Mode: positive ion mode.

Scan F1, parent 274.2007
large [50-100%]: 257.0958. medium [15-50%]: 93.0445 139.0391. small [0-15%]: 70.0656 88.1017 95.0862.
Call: Tentative composition C14H28NO4+. This ion alone may not settle the call. Much of the strong signal is not assigned to this ion. Retention 2.3 min.

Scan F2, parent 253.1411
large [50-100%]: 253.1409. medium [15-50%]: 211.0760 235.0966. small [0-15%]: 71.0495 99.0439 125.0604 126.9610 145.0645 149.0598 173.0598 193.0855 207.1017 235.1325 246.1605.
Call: Fragments with one fitting formula: 99.0439 C5H7O2+, 71.0495 C4H7O+. Retention 2.5 min.

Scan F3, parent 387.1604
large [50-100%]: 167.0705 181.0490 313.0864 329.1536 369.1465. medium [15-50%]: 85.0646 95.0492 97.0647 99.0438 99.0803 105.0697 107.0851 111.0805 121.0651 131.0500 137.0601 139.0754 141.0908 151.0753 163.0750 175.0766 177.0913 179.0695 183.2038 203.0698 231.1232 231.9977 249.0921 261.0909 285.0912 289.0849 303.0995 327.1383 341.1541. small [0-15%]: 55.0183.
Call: Fragments with one fitting formula: 167.0705 C9H11O3+, 141.0908 C8H13O2+, 139.0754 C8H11O2+, 137.0601 C8H9O2+, 121.0651 C8H9O+, 111.0805 C7H11O+, 107.0851 C8H11+, 105.0697 C8H9+, 99.0803 C6H11O+, 99.0438 C5H7O2+, 97.0647 C6H9O+, 95.0492 C6H7O+, 85.0646 C5H9O+, 55.0183 C3H3O+. Retention 3.5 min.

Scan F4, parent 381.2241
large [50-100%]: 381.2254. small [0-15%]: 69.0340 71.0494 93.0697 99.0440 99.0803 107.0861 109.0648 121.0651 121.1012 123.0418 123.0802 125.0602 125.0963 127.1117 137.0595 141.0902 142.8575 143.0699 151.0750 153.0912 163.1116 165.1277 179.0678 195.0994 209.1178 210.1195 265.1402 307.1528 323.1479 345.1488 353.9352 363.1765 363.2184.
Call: Fragments with one fitting formula: 165.1277 C11H17O+, 163.1116 C11H15O+, 153.0912 C9H13O2+, 143.0699 C7H11O3+, 127.1117 C8H15O+, 125.0963 C8H13O+, 125.0602 C7H9O2+, 123.0802 C8H11O+, 121.1012 C9H13+, 121.0651 C8H9O+, 109.0648 C7H9O+, 99.0803 C6H11O+, 99.0440 C5H7O2+, 93.0697 C7H9+, 71.0494 C4H7O+, 69.0340 C4H5O+. Retention 3.5 min.

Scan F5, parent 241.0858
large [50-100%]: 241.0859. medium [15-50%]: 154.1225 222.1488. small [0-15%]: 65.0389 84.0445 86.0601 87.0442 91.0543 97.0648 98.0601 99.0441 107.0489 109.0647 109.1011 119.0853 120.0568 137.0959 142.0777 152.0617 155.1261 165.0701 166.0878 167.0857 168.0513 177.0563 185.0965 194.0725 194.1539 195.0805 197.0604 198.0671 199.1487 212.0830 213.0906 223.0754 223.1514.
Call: Tentative composition C15H13O3+. Retention 3.6 min.

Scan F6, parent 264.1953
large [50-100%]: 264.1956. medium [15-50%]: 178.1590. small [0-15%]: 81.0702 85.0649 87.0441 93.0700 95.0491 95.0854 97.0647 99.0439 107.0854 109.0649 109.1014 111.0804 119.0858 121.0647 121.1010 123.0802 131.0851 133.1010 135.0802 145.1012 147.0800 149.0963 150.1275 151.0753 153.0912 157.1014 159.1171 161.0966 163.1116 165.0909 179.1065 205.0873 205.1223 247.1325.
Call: Tentative composition C16H26NO2+. Confidence 0.82. Retention 3.8 min.
Annotated peaks: 264.1956 C16H26NO2+ (precursor); 205.1223 C13H17O2+ loss of C3H9N; 179.1065 C11H15O2+ loss of C5H11N; 178.1590 C12H20N+ loss of C4H6O2; 165.0909 C10H13O2+ loss of C6H13N; 163.1116 C11H15O+ loss of C5H11NO; 161.0966 C11H13O+ loss of C5H13NO; 159.1171 C12H15+ loss of C4H11NO2; 153.0912 C9H13O2+ loss of C7H13N; 151.0753 C9H11O2+ loss of C7H15N; 150.1275 C10H16N+ loss of C6H10O2; 149.0963 C10H13O+ loss of C6H13NO; 147.0800 C10H11O+ loss of C6H15NO; 145.1012 C11H13+ loss of C5H13NO2; 135.0802 C9H11O+ loss of C7H15NO; 133.1010 C10H13+ loss of C6H13NO2; 131.0851 C10H11+ loss of C6H15NO2; 123.0802 C8H11O+ loss of C8H15NO; 121.1010 C9H13+ loss of C7H13NO2; 121.0647 C8H9O+ loss of C8H17NO; 119.0858 C9H11+ loss of C7H15NO2; 111.0804 C7H11O+ loss of C9H15NO; 109.1014 C8H13+ loss of C8H13NO2; 109.0649 C7H9O+ loss of C9H17NO; 107.0854 C8H11+ loss of C8H15NO2; 99.0439 C5H7O2+ loss of C11H19N; 97.0647 C6H9O+ loss of C10H17NO; 95.0854 C7H11+ loss of C9H15NO2; 95.0491 C6H7O+ loss of C10H19NO; 93.0700 C7H9+ loss of C9H17NO2; 87.0441 C4H7O2+ loss of C12H19N; 85.0649 C5H9O+ loss of C11H17NO; 81.0702 C6H9+ loss of C10H17NO2

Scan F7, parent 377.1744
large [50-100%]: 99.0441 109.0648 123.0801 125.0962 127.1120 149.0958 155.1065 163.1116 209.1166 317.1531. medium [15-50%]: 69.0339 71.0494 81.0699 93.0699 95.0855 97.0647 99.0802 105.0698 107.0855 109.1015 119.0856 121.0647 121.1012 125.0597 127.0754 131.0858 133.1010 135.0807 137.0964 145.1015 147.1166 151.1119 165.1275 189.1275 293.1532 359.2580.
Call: Ranked ion formulas (unconfirmed): C24H25O4+ (score 0.89, explains 100%). If C24H25O4+: main product ions: 317.1531 C22H21O2+, 293.1532 C20H21O2+, 209.1166 C12H17O3+, 189.1275 C13H17O+, 165.1275 C11H17O+, 163.1116 C11H15O+, 155.1065 C9H15O2+, 151.1119 C10H15O+, 149.0958 C10H13O+, 147.1166 C11H15+, 145.1015 C11H13+, 137.0964 C9H13O+, 135.0807 C9H11O+, 133.1010 C10H13+, 131.0858 C10H11+, 127.1120 C8H15O+, 127.0754 C7H11O2+, 125.0962 C8H13O+, 125.0597 C7H9O2+, 123.0801 C8H11O+, 121.1012 C9H13+, 121.0647 C8H9O+, 119.0856 C9H11+, 109.1015 C8H13+, 109.0648 C7H9O+, 107.0855 C8H11+, 105.0698 C8H9+, 99.0802 C6H11O+, 99.0441 C5H7O2+, 97.0647 C6H9O+, 95.0855 C7H11+, 93.0699 C7H9+, 81.0699 C6H9+, 71.0494 C4H7O+, 69.0339 C4H5O+. Losses from the precursor: C2H4O2 to 317.1531. Retention 3.9 min.

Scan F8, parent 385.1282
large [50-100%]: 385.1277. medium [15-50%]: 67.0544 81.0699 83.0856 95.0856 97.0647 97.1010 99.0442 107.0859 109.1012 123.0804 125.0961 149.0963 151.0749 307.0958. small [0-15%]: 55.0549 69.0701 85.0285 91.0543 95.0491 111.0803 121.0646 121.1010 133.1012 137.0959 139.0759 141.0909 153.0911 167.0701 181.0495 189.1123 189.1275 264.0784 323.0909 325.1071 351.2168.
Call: Ranked ion formulas (unconfirmed): C21H21O7+ (score 0.82, explains 100%). The first would be C21H20O7 as [M+H]+. If C21H21O7+: main product ions: 325.1071 C19H17O5+, 323.0909 C19H15O5+, 307.0958 C19H15O4+, 189.1275 C13H17O+, 181.0495 C9H9O4+, 167.0701 C9H11O3+, 153.0911 C9H13O2+, 151.0749 C9H11O2+, 149.0963 C10H13O+, 141.0909 C8H13O2+, 139.0759 C8H11O2+, 137.0959 C9H13O+, 133.1012 C10H13+, 125.0961 C8H13O+, 123.0804 C8H11O+, 121.1010 C9H13+, 121.0646 C8H9O+, 111.0803 C7H11O+, 109.1012 C8H13+, 107.0859 C8H11+, 99.0442 C5H7O2+, 97.1010 C7H13+, 97.0647 C6H9O+, 95.0856 C7H11+, 95.0491 C6H7O+, 91.0543 C7H7+, 85.0285 C4H5O2+, 83.0856 C6H11+, 81.0699 C6H9+, 69.0701 C5H9+, 67.0544 C5H7+, 55.0549 C4H7+. Losses from the precursor: C2H4O2 to 325.1071. Retention 4.3 min.

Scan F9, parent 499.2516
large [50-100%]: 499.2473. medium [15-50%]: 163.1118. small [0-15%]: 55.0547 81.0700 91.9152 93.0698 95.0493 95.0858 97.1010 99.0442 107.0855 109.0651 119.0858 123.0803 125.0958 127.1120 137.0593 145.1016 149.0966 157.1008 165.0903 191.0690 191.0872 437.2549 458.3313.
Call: Ranked ion formulas (unconfirmed): C25H39O10+ (score 0.22, explains 82%). Fragments with one fitting formula: 163.1118 C11H15O+, 157.1008 C12H13+, 145.1016 C11H13+, 127.1120 C8H15O+, 125.0958 C8H13O+, 123.0803 C8H11O+, 119.0858 C9H11+, 109.0651 C7H9O+, 107.0855 C8H11+, 99.0442 C5H7O2+, 97.1010 C7H13+, 95.0858 C7H11+, 95.0493 C6H7O+, 93.0698 C7H9+, 81.0700 C6H9+, 55.0547 C4H7+. Retention 4.5 min.

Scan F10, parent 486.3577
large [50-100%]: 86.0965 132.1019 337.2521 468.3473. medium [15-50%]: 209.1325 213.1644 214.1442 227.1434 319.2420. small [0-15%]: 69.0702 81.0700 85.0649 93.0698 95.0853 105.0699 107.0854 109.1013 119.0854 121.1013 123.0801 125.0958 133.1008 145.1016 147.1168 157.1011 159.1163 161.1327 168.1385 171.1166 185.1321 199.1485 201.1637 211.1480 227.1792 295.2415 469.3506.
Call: Likely Leucocholic acid, CC(C)CC(NC(=O)CCC(C)C1CCC2C3C(O)CC4CC(O)CCC4(C)C3CC(O)C12C)C(=O)O or a close isomer (C30H51NO6, [M+H-2H2O]+). Likely class: Steroids and steroid derivatives. Confidence 0.85. Retention 5.2 min.
Annotated peaks: 468.3473 C30H46NO3+ loss of H2O; 337.2521 C24H33O+ loss of C6H15NO3; 295.2415 C22H31+ loss of C8H17NO4; 227.1792 C17H23+; 227.1434 C16H19O+; 214.1442 C11H20NO3+; 213.1644 C16H21+; 211.1480 C16H19+; 209.1325 C16H17+; 201.1637 C15H21+; 199.1485 C15H19+; 185.1321 C14H17+; 171.1166 C13H15+; 168.1385 C10H18NO+; 161.1327 C12H17+; 159.1163 C12H15+; 157.1011 C12H13+; 147.1168 C11H15+; 145.1016 C11H13+; 133.1008 C10H13+; 132.1019 C6H14NO2+; 125.0958 C8H13O+; 123.0801 C8H11O+; 121.1013 C9H13+; 119.0854 C9H11+; 109.1013 C8H13+; 107.0854 C8H11+; 105.0699 C8H9+; 95.0853 C7H11+; 93.0698 C7H9+; 86.0965 C5H12N+; 85.0649 C5H9O+; 81.0700 C6H9+; 69.0702 C5H9+
Ranked candidates for C30H51NO6 [M+H-2H2O]+: Leucocholic acid, CC(C)CC(NC(=O)CCC(C)C1CCC2C3C(O)CC4CC(O)CCC4(C)C3CC(O)C12C)C(=O)O 0.47; Ile-CA, CCC(C)C(NC(=O)CCC(C)C1CCC2C3C(O)CC4CC(O)CCC4(C)C3CC(O)C12C)C(=O)O 0.21; other 0.32

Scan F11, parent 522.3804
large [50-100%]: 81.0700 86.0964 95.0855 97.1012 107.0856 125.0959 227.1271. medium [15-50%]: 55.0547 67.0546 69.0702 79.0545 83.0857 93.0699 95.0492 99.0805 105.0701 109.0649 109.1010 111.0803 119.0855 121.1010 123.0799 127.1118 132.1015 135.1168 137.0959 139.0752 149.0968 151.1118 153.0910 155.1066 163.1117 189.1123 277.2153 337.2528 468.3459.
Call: Tentative composition C30H52NO6+. This ion alone may not settle the call. Confidence 0.70. Retention 5.2 min.
Annotated peaks: 468.3459 C30H46NO3+ loss of 3 H2O; 277.2153 C18H29O2+; 227.1271 C12H19O4+; 189.1123 C9H17O4+; 163.1117 C11H15O+; 155.1066 C9H15O2+; 153.0910 C9H13O2+; 151.1118 C10H15O+; 149.0968 C10H13O+; 139.0752 C8H11O2+; 137.0959 C9H13O+; 135.1168 C10H15+; 132.1015 C6H14NO2+; 127.1118 C8H15O+; 125.0959 C8H13O+; 123.0799 C8H11O+; 121.1010 C9H13+; 119.0855 C9H11+; 111.0803 C7H11O+; 109.1010 C8H13+; 109.0649 C7H9O+; 107.0856 C8H11+; 105.0701 C8H9+; 99.0805 C6H11O+; 97.1012 C7H13+; 95.0855 C7H11+; 95.0492 C6H7O+; 93.0699 C7H9+; 86.0964 C5H12N+; 83.0857 C6H11+; 81.0700 C6H9+; 79.0545 C6H7+; 69.0702 C5H9+; 67.0546 C5H7+; 55.0547 C4H7+

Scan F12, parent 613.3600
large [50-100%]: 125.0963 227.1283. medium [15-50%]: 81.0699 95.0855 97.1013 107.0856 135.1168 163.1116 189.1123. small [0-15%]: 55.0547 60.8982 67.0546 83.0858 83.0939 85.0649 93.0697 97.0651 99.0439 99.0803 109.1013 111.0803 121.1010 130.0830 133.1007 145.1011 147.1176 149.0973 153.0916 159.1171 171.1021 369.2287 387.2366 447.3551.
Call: Ion C32H53O11+, likely [M+H]+ of C32H52O11; structure open. Confidence 0.89. Retention 5.9 min.
Annotated peaks: 387.2366 C20H35O7+; 227.1283 C12H19O4+; 189.1123 C9H17O4+; 171.1021 C9H15O3+; 163.1116 C11H15O+; 159.1171 C12H15+; 153.0916 C9H13O2+; 147.1176 C11H15+; 145.1011 C11H13+; 135.1168 C10H15+; 133.1007 C10H13+; 125.0963 C8H13O+; 121.1010 C9H13+; 111.0803 C7H11O+; 109.1013 C8H13+; 107.0856 C8H11+; 99.0803 C6H11O+; 99.0439 C5H7O2+; 97.1013 C7H13+; 97.0651 C6H9O+; 95.0855 C7H11+; 93.0697 C7H9+; 85.0649 C5H9O+; 83.0858 C6H11+; 81.0699 C6H9+; 67.0546 C5H7+; 55.0547 C4H7+

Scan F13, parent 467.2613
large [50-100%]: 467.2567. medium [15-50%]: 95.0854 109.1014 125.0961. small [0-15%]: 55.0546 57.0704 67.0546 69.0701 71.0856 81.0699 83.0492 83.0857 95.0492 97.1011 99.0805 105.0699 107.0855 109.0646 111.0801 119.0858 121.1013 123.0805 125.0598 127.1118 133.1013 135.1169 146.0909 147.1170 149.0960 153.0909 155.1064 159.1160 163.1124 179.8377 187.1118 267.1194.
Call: Ranked ion formulas (unconfirmed): C29H39O3S+ (score 0.09, explains 96%). Fragments with one fitting formula: 155.1064 C9H15O2+, 149.0960 C10H13O+, 147.1170 C11H15+, 135.1169 C10H15+, 133.1013 C10H13+, 127.1118 C8H15O+, 125.0961 C8H13O+, 125.0598 C7H9O2+, 123.0805 C8H11O+, 121.1013 C9H13+, 119.0858 C9H11+, 111.0801 C7H11O+, 109.1014 C8H13+, 109.0646 C7H9O+, 107.0855 C8H11+, 105.0699 C8H9+, 99.0805 C6H11O+, 97.1011 C7H13+, 95.0854 C7H11+, 95.0492 C6H7O+, 83.0857 C6H11+, 83.0492 C5H7O+, 81.0699 C6H9+, 71.0856 C5H11+, 69.0701 C5H9+, 67.0546 C5H7+, 57.0704 C4H9+, 55.0546 C4H7+. Retention 5.9 min.

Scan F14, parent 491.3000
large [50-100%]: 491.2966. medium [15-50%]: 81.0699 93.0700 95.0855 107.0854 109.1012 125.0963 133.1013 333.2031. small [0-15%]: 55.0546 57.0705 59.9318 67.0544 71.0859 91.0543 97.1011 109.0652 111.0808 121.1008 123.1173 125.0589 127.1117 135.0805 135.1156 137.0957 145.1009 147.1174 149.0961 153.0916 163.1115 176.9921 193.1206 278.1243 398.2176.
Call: Fragments with one fitting formula: 163.1115 C11H15O+, 149.0961 C10H13O+, 147.1174 C11H15+, 145.1009 C11H13+, 137.0957 C9H13O+, 135.0805 C9H11O+, 133.1013 C10H13+, 127.1117 C8H15O+, 125.0963 C8H13O+, 123.1173 C9H15+, 121.1008 C9H13+, 111.0808 C7H11O+, 109.1012 C8H13+, 109.0652 C7H9O+, 107.0854 C8H11+, 97.1011 C7H13+, 95.0855 C7H11+, 93.0700 C7H9+, 91.0543 C7H7+, 81.0699 C6H9+, 71.0859 C5H11+, 67.0544 C5H7+, 55.0546 C4H7+. Retention 6.6 min.

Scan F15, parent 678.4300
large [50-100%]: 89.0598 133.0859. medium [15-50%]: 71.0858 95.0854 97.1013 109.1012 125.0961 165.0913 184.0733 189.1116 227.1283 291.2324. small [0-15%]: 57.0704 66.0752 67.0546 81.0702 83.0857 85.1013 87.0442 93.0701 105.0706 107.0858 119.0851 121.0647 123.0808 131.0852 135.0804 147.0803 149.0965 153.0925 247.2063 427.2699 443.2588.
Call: Fragments with one fitting formula: 165.0913 C10H13O2+, 149.0965 C10H13O+, 135.0804 C9H11O+, 133.0859 C6H13O3+, 125.0961 C8H13O+, 123.0808 C8H11O+, 121.0647 C8H9O+, 119.0851 C9H11+, 109.1012 C8H13+, 107.0858 C8H11+, 97.1013 C7H13+, 95.0854 C7H11+, 93.0701 C7H9+, 89.0598 C4H9O2+, 87.0442 C4H7O2+, 85.1013 C6H13+, 83.0857 C6H11+, 81.0702 C6H9+, 71.0858 C5H11+, 67.0546 C5H7+, 57.0704 C4H9+. Retention 6.8 min.

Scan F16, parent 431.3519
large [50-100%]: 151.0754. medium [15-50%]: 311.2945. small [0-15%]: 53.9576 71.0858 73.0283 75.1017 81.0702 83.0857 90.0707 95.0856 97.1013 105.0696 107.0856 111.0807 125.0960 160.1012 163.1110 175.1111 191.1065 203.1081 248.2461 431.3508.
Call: Tentative composition C28H47O3+. Confidence 0.79. Retention 7.3 min.
Annotated peaks: 431.3508 C28H47O3+ (precursor); 311.2945 C20H39O2+ loss of C8H8O; 191.1065 C12H15O2+; 175.1111 C12H15O+; 163.1110 C11H15O+; 151.0754 C9H11O2+; 125.0960 C8H13O+; 111.0807 C7H11O+; 107.0856 C8H11+; 105.0696 C8H9+; 97.1013 C7H13+; 95.0856 C7H11+; 83.0857 C6H11+; 81.0702 C6H9+; 73.0283 C3H5O2+; 71.0858 C5H11+

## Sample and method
Sample origin: Homo sapiens
Mass spectrometer: Q Exactive
Study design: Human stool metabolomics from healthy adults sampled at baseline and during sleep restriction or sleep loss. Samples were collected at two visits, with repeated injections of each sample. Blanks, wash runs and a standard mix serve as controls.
Run details: extract: ethanol-water (9:1); treatment: baseline (normal sleep); time: visit 1; material: stool; method: C18 reverse phase, positive mode, Q Exactive
Title: ONR Primary - Stool
